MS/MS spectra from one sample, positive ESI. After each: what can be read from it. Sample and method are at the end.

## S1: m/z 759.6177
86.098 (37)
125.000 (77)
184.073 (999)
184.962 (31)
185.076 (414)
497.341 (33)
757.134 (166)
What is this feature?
Probably SM 37:3;O2, C42H81N2O6P, as [M+NH4]+. The selected precursor is its M+1 isotope peak. tR 6.5 min.

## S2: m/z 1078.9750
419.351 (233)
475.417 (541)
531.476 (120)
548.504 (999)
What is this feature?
Tentative composition C70H128NO6+. This ion alone may not settle the call. Some main peaks are unassigned, so the spectrum may be mixed. tR 8.3 min.

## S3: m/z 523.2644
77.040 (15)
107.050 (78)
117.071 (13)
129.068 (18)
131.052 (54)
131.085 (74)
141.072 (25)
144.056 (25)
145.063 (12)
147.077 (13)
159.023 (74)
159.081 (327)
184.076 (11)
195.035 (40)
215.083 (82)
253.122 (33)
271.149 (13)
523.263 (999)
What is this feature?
Small ions: 131.085 C10H11+, 107.050 C7H7O+. tR 5.4 min.

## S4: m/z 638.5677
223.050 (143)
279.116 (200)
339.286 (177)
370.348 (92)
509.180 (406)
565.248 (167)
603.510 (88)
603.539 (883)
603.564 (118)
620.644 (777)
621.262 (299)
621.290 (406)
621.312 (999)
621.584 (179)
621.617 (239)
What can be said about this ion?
Tentative composition C39H76NO5+. tR 9.3 min.

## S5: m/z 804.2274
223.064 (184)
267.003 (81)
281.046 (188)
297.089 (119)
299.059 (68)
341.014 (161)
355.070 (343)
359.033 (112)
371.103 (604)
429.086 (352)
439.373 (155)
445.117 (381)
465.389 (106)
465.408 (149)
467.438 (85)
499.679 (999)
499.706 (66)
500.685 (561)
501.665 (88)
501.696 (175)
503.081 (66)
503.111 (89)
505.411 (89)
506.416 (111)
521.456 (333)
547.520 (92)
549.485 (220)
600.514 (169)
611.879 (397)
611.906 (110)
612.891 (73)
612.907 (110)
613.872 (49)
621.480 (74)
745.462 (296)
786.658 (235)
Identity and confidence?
Reads as siloxane background ion. A better scan would help confirm this. tR 9.6 min.

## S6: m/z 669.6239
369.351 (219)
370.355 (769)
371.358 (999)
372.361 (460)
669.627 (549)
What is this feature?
Candidate ion formulas, none certain: C44H81N2O2+ (score 0.10, explains 85%). tR 10.8 min.

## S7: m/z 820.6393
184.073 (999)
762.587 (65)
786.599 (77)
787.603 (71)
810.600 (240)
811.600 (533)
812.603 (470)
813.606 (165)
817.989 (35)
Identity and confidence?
Tentatively the lipid PS O-39:0 (C45H90NO9P, [M+H]+). tR 7.0 min.

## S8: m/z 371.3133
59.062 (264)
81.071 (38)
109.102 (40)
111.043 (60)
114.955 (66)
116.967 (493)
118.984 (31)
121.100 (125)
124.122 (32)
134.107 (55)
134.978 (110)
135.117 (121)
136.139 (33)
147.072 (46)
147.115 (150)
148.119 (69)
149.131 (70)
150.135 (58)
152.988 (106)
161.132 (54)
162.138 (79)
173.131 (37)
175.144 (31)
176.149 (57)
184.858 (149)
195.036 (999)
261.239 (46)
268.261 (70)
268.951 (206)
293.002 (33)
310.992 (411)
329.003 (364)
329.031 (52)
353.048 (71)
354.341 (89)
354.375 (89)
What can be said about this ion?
Small ions: 161.132 C12H17+, 135.117 C10H15+. tR 11.3 min.

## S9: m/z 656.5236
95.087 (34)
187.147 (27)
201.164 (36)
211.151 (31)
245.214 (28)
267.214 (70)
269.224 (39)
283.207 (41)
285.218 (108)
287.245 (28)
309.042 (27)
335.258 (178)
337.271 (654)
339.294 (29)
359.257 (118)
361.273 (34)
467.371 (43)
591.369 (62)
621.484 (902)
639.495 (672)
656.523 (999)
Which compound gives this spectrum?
The ion is C41H70NO5+. A better scan would help confirm this. tR 7.0 min.

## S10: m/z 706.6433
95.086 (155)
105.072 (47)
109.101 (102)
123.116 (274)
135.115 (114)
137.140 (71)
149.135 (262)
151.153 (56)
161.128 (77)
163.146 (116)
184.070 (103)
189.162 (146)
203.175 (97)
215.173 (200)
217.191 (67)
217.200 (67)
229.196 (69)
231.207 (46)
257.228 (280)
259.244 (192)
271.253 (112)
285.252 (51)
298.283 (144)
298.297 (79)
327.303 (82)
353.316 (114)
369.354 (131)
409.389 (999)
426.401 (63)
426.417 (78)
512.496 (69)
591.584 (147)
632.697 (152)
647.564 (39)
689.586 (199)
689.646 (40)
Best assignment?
Tentative composition C48H84NO2+. A better scan would help confirm this. tR 10.0 min.

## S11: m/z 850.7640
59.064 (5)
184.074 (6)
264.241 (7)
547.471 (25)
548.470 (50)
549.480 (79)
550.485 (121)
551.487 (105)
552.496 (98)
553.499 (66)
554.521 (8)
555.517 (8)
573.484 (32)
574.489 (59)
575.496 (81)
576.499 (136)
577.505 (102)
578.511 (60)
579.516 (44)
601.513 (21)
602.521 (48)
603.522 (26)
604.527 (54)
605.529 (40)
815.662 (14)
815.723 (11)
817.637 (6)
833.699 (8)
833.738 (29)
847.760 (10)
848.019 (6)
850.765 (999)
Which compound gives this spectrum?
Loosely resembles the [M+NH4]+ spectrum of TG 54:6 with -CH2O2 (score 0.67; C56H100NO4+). tR 10.2 min.

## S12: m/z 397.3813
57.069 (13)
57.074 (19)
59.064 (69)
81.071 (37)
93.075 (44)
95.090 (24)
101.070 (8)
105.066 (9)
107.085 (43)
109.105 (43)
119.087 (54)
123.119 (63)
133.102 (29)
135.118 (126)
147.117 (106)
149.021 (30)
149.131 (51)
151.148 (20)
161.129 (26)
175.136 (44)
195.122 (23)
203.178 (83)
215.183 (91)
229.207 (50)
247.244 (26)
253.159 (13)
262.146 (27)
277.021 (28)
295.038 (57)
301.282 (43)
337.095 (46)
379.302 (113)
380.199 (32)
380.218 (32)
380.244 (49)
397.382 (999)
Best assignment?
The ion is C29H49+. tR 11.3 min.

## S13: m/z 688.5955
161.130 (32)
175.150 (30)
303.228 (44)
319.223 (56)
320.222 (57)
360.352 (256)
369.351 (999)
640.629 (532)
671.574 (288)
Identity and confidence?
Probably CE 20:5, C47H74O2, as [M+NH4]+. tR 9.3 min.
Fragment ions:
- 369.351: C27H45+
- 671.574: C47H75O2+

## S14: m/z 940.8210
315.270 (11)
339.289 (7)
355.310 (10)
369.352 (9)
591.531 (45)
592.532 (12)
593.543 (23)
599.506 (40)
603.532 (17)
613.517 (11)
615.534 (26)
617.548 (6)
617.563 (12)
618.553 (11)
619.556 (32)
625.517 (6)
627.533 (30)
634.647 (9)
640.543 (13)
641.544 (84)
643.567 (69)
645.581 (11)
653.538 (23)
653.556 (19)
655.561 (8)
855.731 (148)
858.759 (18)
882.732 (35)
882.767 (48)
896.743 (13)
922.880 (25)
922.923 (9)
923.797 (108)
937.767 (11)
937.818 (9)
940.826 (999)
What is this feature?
Tentative composition C60H108NO6+. The selected precursor is its M+2 isotope peak. tR 10.6 min.

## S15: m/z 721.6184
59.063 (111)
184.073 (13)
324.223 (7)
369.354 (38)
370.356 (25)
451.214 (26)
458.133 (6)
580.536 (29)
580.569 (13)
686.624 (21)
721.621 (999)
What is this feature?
Tentative composition C47H81N2O3+. This ion alone may not settle the call. tR 9.1 min.

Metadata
This injection: run type: pooled QC; method: positive mode
Data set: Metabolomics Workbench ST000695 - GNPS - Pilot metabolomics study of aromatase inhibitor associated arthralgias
